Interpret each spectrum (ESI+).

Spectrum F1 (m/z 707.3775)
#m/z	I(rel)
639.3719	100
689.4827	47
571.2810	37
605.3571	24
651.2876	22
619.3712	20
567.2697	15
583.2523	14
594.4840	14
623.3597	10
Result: Tentative composition C42H51N4O6+. Retention time: 8.6 min.

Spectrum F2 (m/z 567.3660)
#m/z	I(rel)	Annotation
549.2740	100
375.1795	95	C21H27O6+
293.1378	89	C16H21O5+
443.2409	85	C26H35O6+
425.2304	76	C26H33O5+
499.2968	68
277.1428	63	C16H21O4+
308.1566	60
495.3093	55	C31H43O5+
363.1790	49	C20H27O6+
Result: C35H51O6+; most likely C35H50O6 as [M+H]+. No structure assigned. Retention time: 8.6 min.

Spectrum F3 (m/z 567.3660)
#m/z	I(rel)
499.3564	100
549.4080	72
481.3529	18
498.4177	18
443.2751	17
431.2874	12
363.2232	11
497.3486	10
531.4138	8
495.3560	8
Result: Tentative composition C35H51O6+. A better scan would help confirm this. Retention time: 8.6 min.

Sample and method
Source given for the study: soil microbial community
Acquired on: LTQ Orbitrap Velos Pro
Sample: treatment: rewetting with water to 19% gravimetric water; method: LC-MS/MS positive mode, reversed-phase lipidomics; material: arid grassland soil; time: 90 min after wet-up
Project: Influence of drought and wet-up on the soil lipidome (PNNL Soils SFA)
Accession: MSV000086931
